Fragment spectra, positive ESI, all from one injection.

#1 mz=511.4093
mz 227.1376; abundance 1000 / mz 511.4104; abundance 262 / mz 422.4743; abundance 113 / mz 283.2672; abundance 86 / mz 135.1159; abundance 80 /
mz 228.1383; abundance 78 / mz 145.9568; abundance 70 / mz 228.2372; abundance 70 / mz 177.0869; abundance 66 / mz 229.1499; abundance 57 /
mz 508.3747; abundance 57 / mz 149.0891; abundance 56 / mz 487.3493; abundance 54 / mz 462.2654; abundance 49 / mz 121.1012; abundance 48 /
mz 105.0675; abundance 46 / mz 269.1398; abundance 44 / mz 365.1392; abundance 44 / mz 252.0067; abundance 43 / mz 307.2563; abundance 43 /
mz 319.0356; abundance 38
Small ions: 135.1159 C10H15+. Formula candidates: C29H55N2O5+ (score 0.16, explains 40%). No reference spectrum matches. RT 704 s.

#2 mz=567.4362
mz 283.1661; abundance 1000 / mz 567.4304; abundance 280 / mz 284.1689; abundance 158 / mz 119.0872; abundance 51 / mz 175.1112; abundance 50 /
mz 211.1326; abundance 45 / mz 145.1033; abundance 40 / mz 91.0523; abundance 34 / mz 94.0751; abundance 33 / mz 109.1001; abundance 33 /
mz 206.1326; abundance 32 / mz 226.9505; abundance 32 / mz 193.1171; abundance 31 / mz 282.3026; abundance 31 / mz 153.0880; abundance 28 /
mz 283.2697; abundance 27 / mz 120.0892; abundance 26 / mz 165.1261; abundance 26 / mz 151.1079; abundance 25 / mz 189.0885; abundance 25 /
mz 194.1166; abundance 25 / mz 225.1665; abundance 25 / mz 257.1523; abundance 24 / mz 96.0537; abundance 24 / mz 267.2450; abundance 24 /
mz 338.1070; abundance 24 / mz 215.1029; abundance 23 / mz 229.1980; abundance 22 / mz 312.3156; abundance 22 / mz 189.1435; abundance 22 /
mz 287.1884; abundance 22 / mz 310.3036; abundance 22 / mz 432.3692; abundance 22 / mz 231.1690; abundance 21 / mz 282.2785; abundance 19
Best ion formula, uncertain: C37H59O4+. A better scan would help confirm this. Some main peaks are unassigned, so the spectrum may be mixed. RT 705 s.

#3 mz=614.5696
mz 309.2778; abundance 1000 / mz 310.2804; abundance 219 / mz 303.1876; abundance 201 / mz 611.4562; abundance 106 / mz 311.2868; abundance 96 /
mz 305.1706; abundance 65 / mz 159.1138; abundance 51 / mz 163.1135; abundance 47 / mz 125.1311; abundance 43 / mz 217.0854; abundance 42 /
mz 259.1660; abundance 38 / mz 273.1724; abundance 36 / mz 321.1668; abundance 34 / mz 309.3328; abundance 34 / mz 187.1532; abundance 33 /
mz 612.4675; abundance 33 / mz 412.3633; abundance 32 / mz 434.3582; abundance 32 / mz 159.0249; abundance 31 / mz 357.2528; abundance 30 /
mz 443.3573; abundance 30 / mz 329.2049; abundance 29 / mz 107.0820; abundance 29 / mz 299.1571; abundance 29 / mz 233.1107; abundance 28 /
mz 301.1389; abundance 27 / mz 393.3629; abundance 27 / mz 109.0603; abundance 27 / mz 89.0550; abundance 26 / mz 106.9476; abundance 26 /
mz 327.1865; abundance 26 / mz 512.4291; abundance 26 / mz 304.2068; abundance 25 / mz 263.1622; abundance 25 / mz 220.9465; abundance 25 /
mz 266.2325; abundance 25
Best ion formula, uncertain: C37H76NO5+. RT 706 s.
Peak formulas, by exact mass: 309.2778 C20H37O2+

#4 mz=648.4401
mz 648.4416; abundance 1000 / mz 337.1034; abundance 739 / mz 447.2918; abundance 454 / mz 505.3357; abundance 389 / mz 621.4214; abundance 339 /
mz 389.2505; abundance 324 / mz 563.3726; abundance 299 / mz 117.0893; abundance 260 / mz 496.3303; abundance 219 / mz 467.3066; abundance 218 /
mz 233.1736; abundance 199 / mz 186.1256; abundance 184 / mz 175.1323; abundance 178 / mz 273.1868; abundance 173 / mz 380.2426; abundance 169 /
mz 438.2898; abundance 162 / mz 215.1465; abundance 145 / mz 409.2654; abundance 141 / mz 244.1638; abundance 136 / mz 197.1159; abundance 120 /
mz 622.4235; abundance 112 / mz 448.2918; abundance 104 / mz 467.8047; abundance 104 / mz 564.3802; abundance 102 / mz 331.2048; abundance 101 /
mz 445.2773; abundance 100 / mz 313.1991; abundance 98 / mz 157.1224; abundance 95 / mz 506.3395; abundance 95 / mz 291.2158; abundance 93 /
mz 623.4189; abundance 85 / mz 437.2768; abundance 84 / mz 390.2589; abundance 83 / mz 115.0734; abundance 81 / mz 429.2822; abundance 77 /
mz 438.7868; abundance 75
Small ions: 157.1224 C9H17O2+. Formula: undetermined. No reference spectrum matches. RT 707 s.

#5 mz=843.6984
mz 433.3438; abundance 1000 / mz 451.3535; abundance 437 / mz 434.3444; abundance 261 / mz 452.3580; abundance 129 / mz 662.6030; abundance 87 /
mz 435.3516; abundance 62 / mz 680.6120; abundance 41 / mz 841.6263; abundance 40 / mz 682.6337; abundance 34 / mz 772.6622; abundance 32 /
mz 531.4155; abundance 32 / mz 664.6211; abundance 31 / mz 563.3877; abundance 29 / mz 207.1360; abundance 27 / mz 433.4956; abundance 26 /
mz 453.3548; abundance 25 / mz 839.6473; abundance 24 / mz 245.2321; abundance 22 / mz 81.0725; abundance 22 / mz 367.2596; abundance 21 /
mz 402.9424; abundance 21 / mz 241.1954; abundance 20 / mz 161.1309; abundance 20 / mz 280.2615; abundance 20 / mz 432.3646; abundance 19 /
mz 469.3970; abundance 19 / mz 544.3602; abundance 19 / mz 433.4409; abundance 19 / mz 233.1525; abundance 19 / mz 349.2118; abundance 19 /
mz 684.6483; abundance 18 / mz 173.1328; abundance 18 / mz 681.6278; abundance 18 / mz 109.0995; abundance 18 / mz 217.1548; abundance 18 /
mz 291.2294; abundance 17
Best ion formula, uncertain: C58H92NaO2+. RT 707 s.

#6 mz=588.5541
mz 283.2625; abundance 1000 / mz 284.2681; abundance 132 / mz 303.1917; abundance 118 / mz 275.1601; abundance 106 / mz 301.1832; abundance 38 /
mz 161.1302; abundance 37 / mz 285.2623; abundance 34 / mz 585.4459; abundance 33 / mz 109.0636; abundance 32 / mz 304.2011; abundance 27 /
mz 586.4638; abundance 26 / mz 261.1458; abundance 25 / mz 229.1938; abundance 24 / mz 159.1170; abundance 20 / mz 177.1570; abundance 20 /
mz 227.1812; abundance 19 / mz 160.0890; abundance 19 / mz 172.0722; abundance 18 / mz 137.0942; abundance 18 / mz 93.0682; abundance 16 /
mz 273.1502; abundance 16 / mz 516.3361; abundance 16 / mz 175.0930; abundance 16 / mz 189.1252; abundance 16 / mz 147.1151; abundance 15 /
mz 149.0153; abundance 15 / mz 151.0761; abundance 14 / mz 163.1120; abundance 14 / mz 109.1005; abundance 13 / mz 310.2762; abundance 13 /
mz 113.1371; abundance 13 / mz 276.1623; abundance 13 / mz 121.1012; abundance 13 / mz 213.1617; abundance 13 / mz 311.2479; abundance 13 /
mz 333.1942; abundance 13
C35H74NO5+; most likely C35H70O5 as [M+NH4]+. No structure assigned. RT 708 s.
Ranked candidates for C35H70O5 [M+NH4]+: 2-[2-(2-tridecoxyethoxy)ethoxy]ethyl hexadecanoate, CCCCCCCCCCCCCCCC(=O)OCCOCCOCCOCCCCCCCCCCCCC: 0.52; none of these: 0.48
Peak formulas, by exact mass: 283.2625 C18H35O2+

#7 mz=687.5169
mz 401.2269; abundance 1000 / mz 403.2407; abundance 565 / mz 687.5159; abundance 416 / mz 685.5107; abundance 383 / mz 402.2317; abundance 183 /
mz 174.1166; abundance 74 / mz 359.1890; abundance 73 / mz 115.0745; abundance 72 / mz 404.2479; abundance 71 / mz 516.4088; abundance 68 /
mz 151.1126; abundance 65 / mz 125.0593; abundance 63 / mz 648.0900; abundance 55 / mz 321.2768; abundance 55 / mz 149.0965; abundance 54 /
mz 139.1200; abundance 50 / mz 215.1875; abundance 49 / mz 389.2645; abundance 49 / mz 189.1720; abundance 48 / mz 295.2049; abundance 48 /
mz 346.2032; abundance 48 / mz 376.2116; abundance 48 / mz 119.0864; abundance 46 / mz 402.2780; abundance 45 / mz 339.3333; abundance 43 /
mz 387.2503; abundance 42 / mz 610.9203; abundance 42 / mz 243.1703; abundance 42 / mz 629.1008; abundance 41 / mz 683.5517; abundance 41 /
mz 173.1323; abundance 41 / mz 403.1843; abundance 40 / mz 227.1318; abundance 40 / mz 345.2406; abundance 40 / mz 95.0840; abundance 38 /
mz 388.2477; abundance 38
Small ions: 149.0965 C10H13O+, 125.0593 C7H9O2+. Formula: undetermined. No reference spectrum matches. RT 709 s.

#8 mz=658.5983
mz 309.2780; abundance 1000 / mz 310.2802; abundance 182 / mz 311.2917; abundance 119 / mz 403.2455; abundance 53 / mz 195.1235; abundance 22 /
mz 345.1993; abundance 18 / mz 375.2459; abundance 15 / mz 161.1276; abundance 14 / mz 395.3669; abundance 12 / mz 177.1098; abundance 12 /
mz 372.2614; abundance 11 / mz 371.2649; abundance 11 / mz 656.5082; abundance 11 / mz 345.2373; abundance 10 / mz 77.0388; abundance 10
Best ion formula, uncertain: C39H80NO6+. RT 710 s.
Ranked candidates for C39H76O6 [M+NH4]+: CCCCCCCCC=CCCCCCCCC(=O)OCCOCCOCCOCCOCCCCCCCCCCCCC (in silico): 0.15; none of these: 0.85
Peak formulas, by exact mass: 309.2780 C20H37O2+

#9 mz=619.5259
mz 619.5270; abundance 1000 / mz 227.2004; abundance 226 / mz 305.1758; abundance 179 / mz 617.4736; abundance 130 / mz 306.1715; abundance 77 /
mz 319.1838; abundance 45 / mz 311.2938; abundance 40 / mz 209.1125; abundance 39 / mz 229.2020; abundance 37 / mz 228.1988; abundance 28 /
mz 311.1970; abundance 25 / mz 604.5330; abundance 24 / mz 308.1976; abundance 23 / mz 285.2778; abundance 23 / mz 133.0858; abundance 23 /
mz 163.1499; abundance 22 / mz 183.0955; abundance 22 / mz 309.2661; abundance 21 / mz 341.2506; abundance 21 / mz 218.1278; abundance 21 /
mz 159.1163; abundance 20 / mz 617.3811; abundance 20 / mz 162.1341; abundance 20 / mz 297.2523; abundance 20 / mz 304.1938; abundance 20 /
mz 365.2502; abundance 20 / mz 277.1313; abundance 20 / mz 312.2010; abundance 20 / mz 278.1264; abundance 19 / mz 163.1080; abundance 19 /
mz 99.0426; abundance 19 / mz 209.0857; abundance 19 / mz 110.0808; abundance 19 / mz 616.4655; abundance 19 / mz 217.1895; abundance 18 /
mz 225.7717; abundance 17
Best ion formula, uncertain: C39H71O5+. A better scan would help confirm this. RT 710 s.

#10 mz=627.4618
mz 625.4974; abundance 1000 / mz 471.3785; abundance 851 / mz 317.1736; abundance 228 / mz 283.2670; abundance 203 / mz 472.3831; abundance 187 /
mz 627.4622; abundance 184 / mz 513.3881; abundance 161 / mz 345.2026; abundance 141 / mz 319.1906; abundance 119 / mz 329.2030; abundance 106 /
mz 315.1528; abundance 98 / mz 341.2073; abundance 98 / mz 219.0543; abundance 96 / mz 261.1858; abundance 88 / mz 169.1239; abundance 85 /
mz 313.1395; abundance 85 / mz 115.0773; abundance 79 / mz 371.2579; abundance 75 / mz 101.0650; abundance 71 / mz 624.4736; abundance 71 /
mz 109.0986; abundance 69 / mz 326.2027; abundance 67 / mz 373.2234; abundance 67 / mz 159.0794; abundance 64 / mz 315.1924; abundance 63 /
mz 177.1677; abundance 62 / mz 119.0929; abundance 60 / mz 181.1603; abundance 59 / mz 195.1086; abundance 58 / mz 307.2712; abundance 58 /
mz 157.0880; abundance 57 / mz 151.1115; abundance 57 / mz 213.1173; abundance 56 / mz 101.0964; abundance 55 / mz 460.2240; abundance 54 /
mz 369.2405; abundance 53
Small ions: 151.1115 C10H15O+, 101.0964 C6H13O+. Formula: undetermined. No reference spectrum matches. RT 711 s.

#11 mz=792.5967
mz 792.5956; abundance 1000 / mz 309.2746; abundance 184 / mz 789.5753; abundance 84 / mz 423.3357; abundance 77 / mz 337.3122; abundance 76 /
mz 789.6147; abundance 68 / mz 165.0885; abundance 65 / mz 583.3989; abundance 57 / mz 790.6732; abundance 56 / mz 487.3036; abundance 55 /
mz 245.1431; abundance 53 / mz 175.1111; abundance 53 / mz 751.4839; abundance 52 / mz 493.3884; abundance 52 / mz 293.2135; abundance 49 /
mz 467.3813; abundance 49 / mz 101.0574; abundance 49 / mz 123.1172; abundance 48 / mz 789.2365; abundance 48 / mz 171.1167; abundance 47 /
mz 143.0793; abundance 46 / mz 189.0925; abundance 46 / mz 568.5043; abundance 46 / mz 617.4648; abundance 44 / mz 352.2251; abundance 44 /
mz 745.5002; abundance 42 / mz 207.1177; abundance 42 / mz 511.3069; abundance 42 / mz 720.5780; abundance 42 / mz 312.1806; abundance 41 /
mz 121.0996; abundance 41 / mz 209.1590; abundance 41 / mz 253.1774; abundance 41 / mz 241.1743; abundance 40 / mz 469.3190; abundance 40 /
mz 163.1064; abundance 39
Best ion formula, uncertain: C44H83NNaO9+. This ion alone may not settle the call. RT 713 s.

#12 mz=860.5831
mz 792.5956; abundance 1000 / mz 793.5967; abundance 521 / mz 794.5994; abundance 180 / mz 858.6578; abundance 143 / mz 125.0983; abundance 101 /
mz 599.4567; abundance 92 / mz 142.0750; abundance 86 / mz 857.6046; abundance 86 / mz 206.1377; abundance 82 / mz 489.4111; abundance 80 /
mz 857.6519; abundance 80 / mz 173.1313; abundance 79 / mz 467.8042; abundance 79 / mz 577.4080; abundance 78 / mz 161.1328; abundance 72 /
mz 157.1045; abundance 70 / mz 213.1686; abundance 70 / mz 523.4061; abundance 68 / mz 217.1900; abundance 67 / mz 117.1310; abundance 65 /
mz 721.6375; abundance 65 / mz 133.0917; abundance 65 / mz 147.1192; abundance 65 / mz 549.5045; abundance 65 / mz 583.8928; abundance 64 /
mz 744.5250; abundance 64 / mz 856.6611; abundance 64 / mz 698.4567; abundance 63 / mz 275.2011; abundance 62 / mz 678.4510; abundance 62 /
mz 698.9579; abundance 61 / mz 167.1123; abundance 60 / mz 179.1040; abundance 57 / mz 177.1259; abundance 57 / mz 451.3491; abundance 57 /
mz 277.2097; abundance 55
Small ions: 173.1313 C13H17+, 161.1328 C12H17+. Formula: undetermined. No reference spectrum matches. RT 718 s.

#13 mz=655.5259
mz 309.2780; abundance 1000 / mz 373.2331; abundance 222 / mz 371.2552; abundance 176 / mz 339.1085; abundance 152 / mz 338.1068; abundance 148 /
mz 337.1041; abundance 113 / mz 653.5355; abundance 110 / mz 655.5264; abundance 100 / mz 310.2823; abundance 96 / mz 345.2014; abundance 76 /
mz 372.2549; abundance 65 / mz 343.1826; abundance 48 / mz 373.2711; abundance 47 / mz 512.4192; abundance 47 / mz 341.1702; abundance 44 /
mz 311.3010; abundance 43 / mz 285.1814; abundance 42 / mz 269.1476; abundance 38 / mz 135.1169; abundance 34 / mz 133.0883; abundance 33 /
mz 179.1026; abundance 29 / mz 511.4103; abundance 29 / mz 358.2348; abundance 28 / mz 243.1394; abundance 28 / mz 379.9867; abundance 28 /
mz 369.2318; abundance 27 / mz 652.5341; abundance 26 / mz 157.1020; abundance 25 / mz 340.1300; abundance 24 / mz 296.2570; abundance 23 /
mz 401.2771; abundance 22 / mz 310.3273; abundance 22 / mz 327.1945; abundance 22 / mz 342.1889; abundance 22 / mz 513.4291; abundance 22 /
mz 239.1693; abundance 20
Best ion formula, uncertain: C42H71O5+. A better scan would help confirm this. RT 718 s.
Peak formulas, by exact mass: 309.2780 C20H37O2+; 371.2552 C24H35O3+; 373.2711 C24H37O3+; 655.5264 C42H71O5+ (precursor)

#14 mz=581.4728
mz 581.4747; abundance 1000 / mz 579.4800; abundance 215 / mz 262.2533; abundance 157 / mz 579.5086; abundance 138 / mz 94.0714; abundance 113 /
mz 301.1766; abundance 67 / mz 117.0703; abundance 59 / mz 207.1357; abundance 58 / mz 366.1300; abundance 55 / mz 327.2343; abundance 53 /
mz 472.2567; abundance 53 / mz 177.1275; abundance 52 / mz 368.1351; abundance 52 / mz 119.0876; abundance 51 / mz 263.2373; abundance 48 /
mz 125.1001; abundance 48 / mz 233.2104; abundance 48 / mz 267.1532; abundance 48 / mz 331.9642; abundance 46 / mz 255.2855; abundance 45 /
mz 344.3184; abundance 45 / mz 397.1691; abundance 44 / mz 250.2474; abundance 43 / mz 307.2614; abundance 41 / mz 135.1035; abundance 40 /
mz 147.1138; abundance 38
Best ion formula, uncertain: C33H66NaO6+. This ion alone may not settle the call. RT 721 s.

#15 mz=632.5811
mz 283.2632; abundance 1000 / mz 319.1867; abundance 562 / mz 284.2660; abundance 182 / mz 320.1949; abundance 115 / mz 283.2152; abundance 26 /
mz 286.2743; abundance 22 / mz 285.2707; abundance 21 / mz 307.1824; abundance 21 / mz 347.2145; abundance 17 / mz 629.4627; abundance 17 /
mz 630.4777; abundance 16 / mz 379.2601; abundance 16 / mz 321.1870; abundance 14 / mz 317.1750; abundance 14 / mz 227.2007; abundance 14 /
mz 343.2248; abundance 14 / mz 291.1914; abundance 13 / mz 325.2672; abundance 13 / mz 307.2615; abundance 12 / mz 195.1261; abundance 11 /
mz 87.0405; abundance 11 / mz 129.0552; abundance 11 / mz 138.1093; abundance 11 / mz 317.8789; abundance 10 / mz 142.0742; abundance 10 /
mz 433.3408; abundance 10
[M+NH4]+ of C37H74O6; a weak lead is CCCCCCCCCCCCCCCC(=O)OCCOCCOCCOCCOCCCCCCCCCCCCC or something close to it. RT 722 s.
Ranked candidates for C37H74O6 [M+NH4]+: CCCCCCCCCCCCCCCC(=O)OCCOCCOCCOCCOCCCCCCCCCCCCC: 0.39; none of these: 0.61
Peak formulas, by exact mass: 283.2632 C18H35O2+

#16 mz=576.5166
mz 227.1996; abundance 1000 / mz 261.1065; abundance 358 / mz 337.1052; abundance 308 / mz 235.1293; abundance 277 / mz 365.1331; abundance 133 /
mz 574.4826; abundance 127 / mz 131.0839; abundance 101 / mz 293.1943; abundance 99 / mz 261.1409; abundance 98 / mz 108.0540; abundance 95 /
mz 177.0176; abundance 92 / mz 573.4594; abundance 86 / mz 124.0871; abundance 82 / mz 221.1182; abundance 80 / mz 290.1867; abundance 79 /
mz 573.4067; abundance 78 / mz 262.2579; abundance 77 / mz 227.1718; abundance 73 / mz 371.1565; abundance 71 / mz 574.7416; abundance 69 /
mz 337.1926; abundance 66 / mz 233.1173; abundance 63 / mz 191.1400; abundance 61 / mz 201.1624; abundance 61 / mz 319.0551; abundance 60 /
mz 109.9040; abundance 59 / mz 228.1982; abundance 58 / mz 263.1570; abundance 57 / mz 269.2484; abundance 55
Best ion formula, uncertain: C33H70NO6+. A better scan would help confirm this. RT 724 s.

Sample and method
Source: Homo sapiens
Acquired on: maXis
Study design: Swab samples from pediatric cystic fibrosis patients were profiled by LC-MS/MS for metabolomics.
Method: maXis LC-MS/MS
Clinical group: pediatric cystic fibrosis
Dataset: Pediatric CF samples
